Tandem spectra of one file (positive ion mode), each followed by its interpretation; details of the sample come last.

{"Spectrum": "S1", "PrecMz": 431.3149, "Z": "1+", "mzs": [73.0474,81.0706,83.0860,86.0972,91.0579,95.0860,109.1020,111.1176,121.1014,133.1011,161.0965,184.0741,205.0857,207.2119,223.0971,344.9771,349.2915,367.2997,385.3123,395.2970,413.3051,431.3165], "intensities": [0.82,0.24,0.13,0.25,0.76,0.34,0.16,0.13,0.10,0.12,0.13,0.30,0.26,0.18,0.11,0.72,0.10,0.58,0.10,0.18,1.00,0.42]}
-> Neutral losses: CH2O2 to 385.3123, CH2O2 + H2O to 367.2997. Fragments with one fitting formula: 133.1011 C10H13+, 121.1014 C9H13+, 111.1176 C8H15+, 109.1020 C8H13+, 95.0860 C7H11+, 86.0972 C5H12N+, 83.0860 C6H11+, 81.0706 C6H9+. Formula: undetermined. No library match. Retention time: 18.7 min.

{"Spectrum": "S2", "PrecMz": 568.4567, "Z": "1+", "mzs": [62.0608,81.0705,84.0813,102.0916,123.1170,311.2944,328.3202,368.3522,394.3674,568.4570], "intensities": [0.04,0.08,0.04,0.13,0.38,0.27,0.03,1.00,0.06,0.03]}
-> Ion C33H62NO6+, likely [M+H]+ of C33H61NO6; structure open. Retention time: 18.7 min.

{"Spectrum": "S3", "PrecMz": 355.2837, "Z": "1+", "mzs": [57.0707,67.0550,69.0706,73.0474,81.0704,83.0862,91.0580,95.0859,97.1017,107.0859,109.1015,121.1013,123.1168,133.1012,135.1170,149.1325,161.1327,163.1478,245.2263,263.2369,285.0099,337.2757], "intensities": [0.30,0.38,0.50,1.00,0.81,0.47,0.81,0.87,0.51,0.38,0.69,0.49,0.42,0.26,0.37,0.25,0.26,0.31,0.61,0.47,0.77,0.23], "label": ["C4H9+","C5H7+","C5H9+","","C6H9+","C6H11+","","C7H11+","C7H13+","C8H11+","C8H13+","C9H13+","C9H15+","C10H13+","C10H15+","C11H17+","C12H17+","C12H19+","C18H29+","C18H31O+ (loss of C3H8O3)","","C21H37O3+ (loss of H2O)"]}
-> Composition C21H39O4+; not identified further. Retention time: 18.7 min.

{"Spectrum": "S4", "PrecMz": 494.3600, "Z": "1+", "mzs": [57.0344,57.0706,62.0608,67.0549,69.0706,71.0863,75.0447,81.0704,83.0862,85.1017,95.0860,97.1017,98.9846,109.1015,111.1172,124.0158,125.1329,142.0264,155.0104,173.0215,184.0735,353.3051], "intensities": [0.09,0.21,1.00,0.06,0.24,0.15,0.19,0.17,0.36,0.07,0.21,0.38,0.36,0.09,0.19,0.07,0.08,0.09,0.10,0.17,0.25,0.34], "label": ["C3H5O+","C4H9+","C2H8NO+","C5H7+","C5H9+","C5H11+","C3H7O2+","C6H9+","C6H11+","C6H13+","C7H11+","C7H13+","H4O4P+","C8H13+","C8H15+","C2H7NO3P+","C9H17+","C2H9NO4P+","C3H8O5P+","C3H10O6P+","C5H15NO4P+","C22H41O3+"]}
-> A weak lead: LPE O-20:1, C25H52NO6P, [M+H]+. Retention time: 18.7 min.

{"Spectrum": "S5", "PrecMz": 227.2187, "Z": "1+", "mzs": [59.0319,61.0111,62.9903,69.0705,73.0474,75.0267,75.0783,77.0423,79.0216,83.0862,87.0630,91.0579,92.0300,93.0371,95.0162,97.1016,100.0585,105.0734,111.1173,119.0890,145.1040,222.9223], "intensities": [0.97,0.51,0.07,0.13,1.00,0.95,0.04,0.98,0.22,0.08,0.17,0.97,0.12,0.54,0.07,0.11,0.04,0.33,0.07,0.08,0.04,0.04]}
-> Formula: undetermined. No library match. Retention time: 18.8 min.

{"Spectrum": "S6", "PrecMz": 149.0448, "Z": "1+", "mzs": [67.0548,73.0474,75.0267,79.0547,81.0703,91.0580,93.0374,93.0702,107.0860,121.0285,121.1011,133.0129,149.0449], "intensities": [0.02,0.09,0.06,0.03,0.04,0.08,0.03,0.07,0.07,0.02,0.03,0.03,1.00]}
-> The ion at 75.0267 would be the monomer if this is a proton-bound dimer. Fragments with one fitting formula: 79.0547 C6H7+. Formula: undetermined. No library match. Retention time: 18.8 min.

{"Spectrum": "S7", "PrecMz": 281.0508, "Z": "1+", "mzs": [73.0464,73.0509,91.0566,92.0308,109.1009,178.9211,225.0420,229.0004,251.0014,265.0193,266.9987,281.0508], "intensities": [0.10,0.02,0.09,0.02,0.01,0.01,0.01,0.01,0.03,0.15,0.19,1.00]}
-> Likely siloxane background ion. Retention time: 18.8 min.

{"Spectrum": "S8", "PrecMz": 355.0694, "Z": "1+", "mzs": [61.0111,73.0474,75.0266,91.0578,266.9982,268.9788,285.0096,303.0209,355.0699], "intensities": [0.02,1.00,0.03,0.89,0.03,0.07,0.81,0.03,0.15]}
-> Likely siloxane background ion. Retention time: 18.8 min.

{"Spectrum": "S9", "PrecMz": 319.2627, "Z": "1+", "mzs": [67.0550,69.0705,79.0548,81.0705,83.0862,93.0703,95.0860,105.0703,107.0859,109.1014,119.0858,121.1014,133.1013,135.1170,147.1170,149.1325,161.1324,163.1479,175.1483,177.1639,189.1643,319.2624], "intensities": [0.38,0.17,0.33,0.56,0.16,0.62,0.61,0.14,0.52,0.32,0.25,1.00,0.26,0.52,0.16,0.33,0.18,0.38,0.18,0.36,0.14,0.42], "label": ["C5H7+","C5H9+","C6H7+","C6H9+","C6H11+","C7H9+","C7H11+","C8H9+","C8H11+","C8H13+","C9H11+","C9H13+","C10H13+","C10H15+","C11H15+","C11H17+","C12H17+","C12H19+","C13H19+","C13H21+","C14H21+","C21H35O2+ (precursor)"]}
-> A weak lead: FA 20:3;O methyl ester, C21H36O3, [M+H-H2O]+. Retention time: 18.8 min.

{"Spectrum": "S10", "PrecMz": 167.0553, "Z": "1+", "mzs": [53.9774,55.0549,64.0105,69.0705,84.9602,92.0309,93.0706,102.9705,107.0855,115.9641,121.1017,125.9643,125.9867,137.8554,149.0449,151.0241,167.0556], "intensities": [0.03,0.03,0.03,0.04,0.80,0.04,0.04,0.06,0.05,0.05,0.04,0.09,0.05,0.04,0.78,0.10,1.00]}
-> Neutral losses: H2O to 149.0449. Fragments with one fitting formula: 149.0449 C5H9O5+. Formula: undetermined. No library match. Retention time: 18.8 min.

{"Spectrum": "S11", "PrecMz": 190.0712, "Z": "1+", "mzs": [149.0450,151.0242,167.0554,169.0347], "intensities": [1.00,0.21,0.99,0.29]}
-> Likely siloxane background ion. Retention time: 18.8 min.

{"Spectrum": "S12", "PrecMz": 718.5741, "Z": "1+", "mzs": [55.0551,57.0343,57.0707,69.0705,71.0862,81.0705,83.0860,85.1017,86.0971,92.0300,95.0859,97.1017,99.1173,109.1017,111.1174,123.1171,135.1172,184.0734,294.2792,382.9133,501.6737,577.5577], "intensities": [0.04,0.40,1.00,0.07,0.97,0.06,0.09,0.70,0.04,0.03,0.06,0.07,0.03,0.03,0.02,0.03,0.03,0.46,0.08,0.02,0.02,0.05], "label": ["","C3H5O+","C4H9+","C5H9+","C5H11+","C6H9+","C6H11+","C6H13+","C5H12N+","","C7H11+","C7H13+","","","","","","C5H15NO4P+","C19H36NO+","","","C38H73O3+"]}
-> Best ion formula, uncertain: C40H81NO7P+. Likely class: Glycerophospholipids. Retention time: 18.8 min.

{"Spectrum": "S13", "PrecMz": 397.3094, "Z": "1+", "mzs": [57.0706,69.0705,81.0704,83.0862,95.0860,97.1016,107.0859,109.1016,143.0856,145.1013,157.1011,173.0962,193.1951,239.1790,267.1741,285.1843,339.2682,351.2677,351.3056,369.3152,379.2997,397.3102], "intensities": [0.17,0.19,0.31,0.23,0.41,0.19,0.17,0.27,0.23,0.45,0.17,0.38,0.43,0.17,0.18,0.30,0.18,0.88,0.55,0.24,0.74,1.00], "label": ["C4H9+","C5H9+","C6H9+","C6H11+","C7H11+","C7H13+","C8H11+","C8H13+","C11H11+","C11H13+","C12H13+","C12H13O+","C14H25+","","","","C24H35O+ (loss of C3H6O)","","C26H39+ (loss of CH2O2)","C26H41O+ (loss of CO)","C27H39O+ (loss of H2O)","C27H41O2+ (precursor)"]}
-> Composition C27H41O2+; not identified further. Likely class: Steroids and steroid derivatives. Retention time: 18.9 min.

{"Spectrum": "S14", "PrecMz": 468.3448, "Z": "1+", "mzs": [57.0342,57.0707,60.0815,62.0608,69.0707,71.0862,75.0446,81.0707,83.0865,85.0290,85.1017,86.0971,97.1016,98.9847,144.1022,184.0735,327.2901], "intensities": [0.04,0.08,0.16,0.18,0.03,0.08,0.11,0.02,0.02,1.00,0.05,0.02,0.03,0.06,0.03,0.13,0.06], "label": ["","C4H9+","C3H10N+","C2H8NO+","","C5H11+","C3H7O2+","","","C4H5O2+","C6H13+","","","H4O4P+","","C5H15NO4P+","C20H39O3+"]}
-> A weak lead: LPE O-18:0, C23H50NO6P, [M+H]+. This scan alone may not settle the call. Retention time: 18.9 min.

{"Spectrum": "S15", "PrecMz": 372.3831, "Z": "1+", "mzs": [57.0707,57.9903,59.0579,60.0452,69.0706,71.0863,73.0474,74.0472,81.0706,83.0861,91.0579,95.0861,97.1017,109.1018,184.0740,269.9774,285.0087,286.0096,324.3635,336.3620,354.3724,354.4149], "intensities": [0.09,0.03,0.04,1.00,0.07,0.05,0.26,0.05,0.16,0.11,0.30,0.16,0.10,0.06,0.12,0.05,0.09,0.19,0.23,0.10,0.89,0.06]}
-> Ion C23H50NO2+, likely [M+H]+ of C23H49NO2; structure open. Retention time: 18.9 min.

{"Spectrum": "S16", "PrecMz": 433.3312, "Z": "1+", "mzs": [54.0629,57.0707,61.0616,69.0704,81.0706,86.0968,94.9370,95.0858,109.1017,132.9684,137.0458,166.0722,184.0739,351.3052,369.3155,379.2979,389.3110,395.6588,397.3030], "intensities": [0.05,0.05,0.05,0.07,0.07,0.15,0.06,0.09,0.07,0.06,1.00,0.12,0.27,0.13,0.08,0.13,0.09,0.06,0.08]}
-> Fragments with one fitting formula: 137.0458 C5H5N4O+, 109.1017 C8H13+, 95.0858 C7H11+, 86.0968 C5H12N+, 81.0706 C6H9+, 69.0704 C5H9+. Formula: undetermined. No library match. Retention time: 18.9 min.

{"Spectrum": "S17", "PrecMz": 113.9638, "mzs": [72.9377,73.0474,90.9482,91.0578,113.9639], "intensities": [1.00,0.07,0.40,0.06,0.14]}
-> Probably not a sample metabolite as such: iron adduct ion, FeC2H4NO+. Retention time: 18.9 min.

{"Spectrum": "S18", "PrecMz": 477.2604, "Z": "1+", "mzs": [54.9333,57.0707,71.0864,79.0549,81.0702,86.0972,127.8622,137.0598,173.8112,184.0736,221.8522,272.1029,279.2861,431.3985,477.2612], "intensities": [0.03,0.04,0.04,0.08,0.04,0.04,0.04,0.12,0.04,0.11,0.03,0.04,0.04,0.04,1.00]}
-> Fragments with one fitting formula: 86.0972 C5H12N+, 81.0702 C6H9+, 79.0549 C6H7+. Formula: undetermined. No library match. Retention time: 19.0 min.

{"Spectrum": "S19", "PrecMz": 608.3916, "Z": "1+", "mzs": [57.0706,69.0705,71.0861,81.0704,83.0861,85.1015,92.0374,95.0859,97.1016,109.1015,123.0812,123.1172,141.0912,146.1766,159.1013,166.1226,184.0734,184.1337,327.2880,341.3073,467.3731,534.5824], "intensities": [0.13,0.09,0.13,0.14,0.14,0.07,0.08,1.00,0.14,0.13,0.06,0.07,0.17,0.05,0.11,0.07,0.62,0.11,0.09,0.14,0.52,0.06], "label": ["C4H9+","C5H9+","C5H11+","C6H9+","C6H11+","C6H13+","","C7H11+","C7H13+","C8H13+","C8H11O+","C9H15+","C8H13O2+","","C8H15O3+","C10H16NO+","C5H15NO4P+","C10H18NO2+","","C21H41O3+","C28H51O5+",""]}
-> Best ion formula, uncertain: C30H59NO9P+. Likely class: Glycerophospholipids. Retention time: 19.0 min.

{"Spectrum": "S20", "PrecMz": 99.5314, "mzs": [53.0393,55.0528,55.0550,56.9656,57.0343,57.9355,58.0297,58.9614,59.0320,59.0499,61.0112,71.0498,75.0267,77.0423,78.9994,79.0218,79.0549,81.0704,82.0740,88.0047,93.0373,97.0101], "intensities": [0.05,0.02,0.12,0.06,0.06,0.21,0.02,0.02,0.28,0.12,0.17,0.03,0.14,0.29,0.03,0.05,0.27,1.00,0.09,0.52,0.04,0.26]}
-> Formula: undetermined. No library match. Retention time: 19.0 min.

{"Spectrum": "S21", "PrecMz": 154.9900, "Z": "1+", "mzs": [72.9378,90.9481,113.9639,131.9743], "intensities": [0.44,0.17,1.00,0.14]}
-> Likely inorganic or metal-containing ion. Retention time: 19.0 min.

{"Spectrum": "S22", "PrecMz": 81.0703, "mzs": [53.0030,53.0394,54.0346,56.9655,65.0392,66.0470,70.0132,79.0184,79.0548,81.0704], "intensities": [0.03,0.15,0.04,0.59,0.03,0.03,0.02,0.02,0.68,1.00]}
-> Neutral losses: C2H4 to 53.0394. Fragments with one fitting formula: 79.0548 C6H7+. Formula: undetermined. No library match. Retention time: 19.0 min.

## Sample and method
Sample origin: Caenorhabditis elegans
MS platform: Q Exactive HF
Material: worm body (endo-metabolome)
Genotype: wild type (N2)
Method: MS2 acquisition: top5
Study: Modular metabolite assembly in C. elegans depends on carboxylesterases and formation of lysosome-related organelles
